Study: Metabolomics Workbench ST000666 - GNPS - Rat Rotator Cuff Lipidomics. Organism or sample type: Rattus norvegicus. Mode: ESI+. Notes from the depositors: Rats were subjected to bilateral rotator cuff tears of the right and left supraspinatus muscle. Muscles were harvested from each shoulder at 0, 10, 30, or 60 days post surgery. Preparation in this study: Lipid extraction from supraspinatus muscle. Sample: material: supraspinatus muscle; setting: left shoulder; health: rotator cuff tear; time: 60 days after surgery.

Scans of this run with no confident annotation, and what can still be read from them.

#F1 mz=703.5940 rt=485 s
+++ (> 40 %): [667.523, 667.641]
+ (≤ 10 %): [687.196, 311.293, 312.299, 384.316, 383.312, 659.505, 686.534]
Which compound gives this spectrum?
Tentative composition C43H79N2O5+. This ion alone may not settle the call. Much of the strong signal is not assigned to this ion.

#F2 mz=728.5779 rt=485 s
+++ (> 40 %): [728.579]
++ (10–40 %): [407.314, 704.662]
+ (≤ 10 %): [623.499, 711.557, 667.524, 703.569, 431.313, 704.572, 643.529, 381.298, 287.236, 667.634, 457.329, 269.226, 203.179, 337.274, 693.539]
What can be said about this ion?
C45H78NO6+; most likely C45H74O6 as [M+NH4]+. No structure assigned. Likely class: Glycerolipids. A better scan would help confirm this. Confidence 0.85.
Assigned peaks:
m/z 203.179 C15H23+
m/z 269.226 C20H29+
m/z 287.236 C20H31O+
m/z 337.274 C21H37O3+
m/z 381.298 C23H41O4+
m/z 407.314 C25H43O4+
m/z 431.313 C27H43O4+
m/z 457.329 C29H45O4+
m/z 623.499 C41H67O4+
m/z 643.529 C41H71O5+ loss of C4H7NO
m/z 711.557 C45H75O6+ loss of NH3
m/z 728.579 precursor

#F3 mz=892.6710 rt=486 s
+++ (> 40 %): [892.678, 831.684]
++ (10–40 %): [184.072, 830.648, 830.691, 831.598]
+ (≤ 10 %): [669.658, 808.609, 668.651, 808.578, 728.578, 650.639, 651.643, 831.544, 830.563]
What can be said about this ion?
A weak lead: PC 44:5, C52H94NO8P, [M+H]+. A better scan would help confirm this. Confidence 0.66.
Assigned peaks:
m/z 184.072 C5H15NO4P+
m/z 651.643 C46H83O+
m/z 669.658 C46H85O2+
m/z 808.609 C51H85O5P+•
m/z 831.684 C51H94NO5P+•
m/z 892.678 precursor

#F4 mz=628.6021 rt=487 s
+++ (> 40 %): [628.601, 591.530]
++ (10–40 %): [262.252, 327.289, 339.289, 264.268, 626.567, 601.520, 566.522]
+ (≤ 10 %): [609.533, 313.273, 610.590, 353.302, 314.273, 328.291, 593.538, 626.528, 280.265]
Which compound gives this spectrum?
Tentative composition C42H78NO2+. A better scan would help confirm this.

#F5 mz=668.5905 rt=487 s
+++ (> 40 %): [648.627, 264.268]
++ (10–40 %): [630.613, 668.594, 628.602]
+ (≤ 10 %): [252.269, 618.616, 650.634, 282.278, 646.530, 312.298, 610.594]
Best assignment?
The ion is C42H79NNaO3+. A better scan would help confirm this.

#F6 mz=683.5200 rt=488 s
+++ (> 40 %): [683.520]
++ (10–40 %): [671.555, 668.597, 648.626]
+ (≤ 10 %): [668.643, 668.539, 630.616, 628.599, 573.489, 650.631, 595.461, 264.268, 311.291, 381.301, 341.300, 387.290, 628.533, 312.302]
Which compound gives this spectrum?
The ion is C41H72NaO6+. This ion alone may not settle the call.

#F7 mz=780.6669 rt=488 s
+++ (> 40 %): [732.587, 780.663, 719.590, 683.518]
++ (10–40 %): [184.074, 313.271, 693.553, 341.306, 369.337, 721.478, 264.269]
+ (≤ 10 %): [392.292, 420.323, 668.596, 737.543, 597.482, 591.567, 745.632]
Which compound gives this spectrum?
Tentative composition C47H90NO7+. A better scan would help confirm this.

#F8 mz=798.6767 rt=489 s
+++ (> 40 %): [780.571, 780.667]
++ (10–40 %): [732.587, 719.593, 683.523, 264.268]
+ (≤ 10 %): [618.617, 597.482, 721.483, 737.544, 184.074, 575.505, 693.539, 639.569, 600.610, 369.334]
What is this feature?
Tentative composition C47H92NO8+. Much of the strong signal is not assigned to this ion.

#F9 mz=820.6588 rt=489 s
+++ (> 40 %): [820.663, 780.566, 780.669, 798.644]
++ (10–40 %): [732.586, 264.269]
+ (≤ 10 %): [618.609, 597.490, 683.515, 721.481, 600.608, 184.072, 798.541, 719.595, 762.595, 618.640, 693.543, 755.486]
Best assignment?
The ion is C47H91NNaO8+. This ion alone may not settle the call.

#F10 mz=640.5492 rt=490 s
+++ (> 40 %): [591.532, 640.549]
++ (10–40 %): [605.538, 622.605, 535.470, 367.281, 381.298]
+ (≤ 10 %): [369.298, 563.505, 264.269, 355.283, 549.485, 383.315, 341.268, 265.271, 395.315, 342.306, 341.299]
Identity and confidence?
Tentative composition C38H74NO6+.

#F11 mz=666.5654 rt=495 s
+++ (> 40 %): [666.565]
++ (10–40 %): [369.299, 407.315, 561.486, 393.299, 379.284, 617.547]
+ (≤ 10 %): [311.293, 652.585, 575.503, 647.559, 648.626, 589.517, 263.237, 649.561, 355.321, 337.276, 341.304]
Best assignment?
C40H76NO6+; most likely C40H72O6 as [M+NH4]+. No structure assigned. Confidence 0.78.
Assigned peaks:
m/z 263.237 C18H31O+
m/z 311.293 C20H39O2+
m/z 341.304 C21H41O3+
m/z 355.321 C22H43O3+
m/z 369.299 C22H41O4+
m/z 379.284 C23H39O4+
m/z 393.299 C24H41O4+
m/z 407.315 C25H43O4+
m/z 561.486 C36H65O4+
m/z 575.503 C37H67O4+ loss of C3H9NO2
m/z 589.517 C38H69O4+ loss of C2H7NO2
m/z 649.561 C40H75NO5+•
m/z 666.565 precursor

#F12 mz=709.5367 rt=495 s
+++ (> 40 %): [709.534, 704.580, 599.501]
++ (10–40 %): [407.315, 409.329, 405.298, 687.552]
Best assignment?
Tentative composition C43H74NaO6+. This ion alone may not settle the call. Confidence 0.74.

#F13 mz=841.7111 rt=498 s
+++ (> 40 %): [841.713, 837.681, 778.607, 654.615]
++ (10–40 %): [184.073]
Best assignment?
Tentative composition C49H98N2O6P+.

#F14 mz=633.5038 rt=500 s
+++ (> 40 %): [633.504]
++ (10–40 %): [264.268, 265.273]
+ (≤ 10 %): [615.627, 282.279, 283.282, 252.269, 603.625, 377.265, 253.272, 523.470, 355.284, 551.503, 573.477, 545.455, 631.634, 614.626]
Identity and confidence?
The ion is C37H70NaO6+. This ion alone may not settle the call.

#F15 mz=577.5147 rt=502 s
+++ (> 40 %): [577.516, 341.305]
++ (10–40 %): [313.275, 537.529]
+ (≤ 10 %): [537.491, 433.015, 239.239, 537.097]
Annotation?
Tentative formulas, best first: C37H69O4+ 0.34.

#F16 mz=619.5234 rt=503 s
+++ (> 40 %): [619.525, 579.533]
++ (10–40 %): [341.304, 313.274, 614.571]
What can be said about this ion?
Tentative composition C37H72NaO5+.
Assigned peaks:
m/z 313.274 C19H37O3+
m/z 341.304 C21H41O3+
m/z 619.525 precursor

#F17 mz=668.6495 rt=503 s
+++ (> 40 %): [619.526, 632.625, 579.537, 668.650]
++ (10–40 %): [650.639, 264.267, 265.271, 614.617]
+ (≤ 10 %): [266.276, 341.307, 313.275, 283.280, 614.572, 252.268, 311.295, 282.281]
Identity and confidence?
Likely inorganic or metal-containing ion. Confidence 0.80.

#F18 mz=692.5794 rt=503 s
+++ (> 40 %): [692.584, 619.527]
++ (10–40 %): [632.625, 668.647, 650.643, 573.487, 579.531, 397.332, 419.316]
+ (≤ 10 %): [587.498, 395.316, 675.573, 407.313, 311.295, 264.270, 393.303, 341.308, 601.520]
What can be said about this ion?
Tentative composition C42H78NO6+.
Assigned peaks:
m/z 264.270 C18H34N+
m/z 311.295 C20H39O2+
m/z 341.308 C24H39N+•
m/z 393.303 C24H41O4+
m/z 395.316 C24H43O4+
m/z 397.332 C24H45O4+
m/z 407.313 C25H43O4+
m/z 419.316 C26H43O4+
m/z 573.487 C37H65O4+
m/z 579.531 C37H71O4+
m/z 601.520 C39H69O4+ loss of C3H9NO2
m/z 619.527 C39H71O5+ loss of C3H7NO
m/z 692.584 precursor

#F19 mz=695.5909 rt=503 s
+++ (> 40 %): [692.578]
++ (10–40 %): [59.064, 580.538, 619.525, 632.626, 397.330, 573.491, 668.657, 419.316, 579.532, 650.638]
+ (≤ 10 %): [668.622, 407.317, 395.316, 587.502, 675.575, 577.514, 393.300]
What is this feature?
Tentative composition C41H79N2O6+. This ion alone may not settle the call.

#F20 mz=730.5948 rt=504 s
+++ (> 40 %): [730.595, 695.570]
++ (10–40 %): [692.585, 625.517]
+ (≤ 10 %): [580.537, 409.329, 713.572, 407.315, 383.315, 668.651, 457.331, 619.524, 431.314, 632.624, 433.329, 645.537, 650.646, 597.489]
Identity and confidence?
Tentative composition C45H80NO6+.

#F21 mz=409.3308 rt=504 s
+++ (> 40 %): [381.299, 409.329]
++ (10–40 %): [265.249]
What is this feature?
Tentative formulas, best first: C25H45O4+ 0.62. If right, neutral C25H44O4, [M+H]+.

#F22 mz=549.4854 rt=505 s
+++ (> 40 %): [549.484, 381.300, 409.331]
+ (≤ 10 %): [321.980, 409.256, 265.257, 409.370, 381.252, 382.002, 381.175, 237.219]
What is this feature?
Tentative composition C35H65O4+. A better scan would help confirm this. Confidence 0.70.
Assigned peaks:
m/z 381.300 C23H41O4+
m/z 409.331 C25H45O4+
m/z 409.370 C26H49O3+
m/z 549.484 precursor

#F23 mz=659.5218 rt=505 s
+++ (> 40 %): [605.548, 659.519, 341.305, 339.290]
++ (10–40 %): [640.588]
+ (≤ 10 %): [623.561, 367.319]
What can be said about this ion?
Tentative composition C39H72NaO6+. This ion alone may not settle the call.

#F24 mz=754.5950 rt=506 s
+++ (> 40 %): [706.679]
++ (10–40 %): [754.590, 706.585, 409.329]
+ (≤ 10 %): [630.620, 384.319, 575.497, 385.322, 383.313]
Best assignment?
Tentative composition C47H80NO6+. A better scan would help confirm this. Much of the strong signal is not assigned to this ion.

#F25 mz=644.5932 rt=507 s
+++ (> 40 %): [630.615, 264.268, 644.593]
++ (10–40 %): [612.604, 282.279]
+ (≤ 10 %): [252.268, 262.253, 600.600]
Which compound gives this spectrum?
Tentative composition C40H79NNaO3+. A better scan would help confirm this.
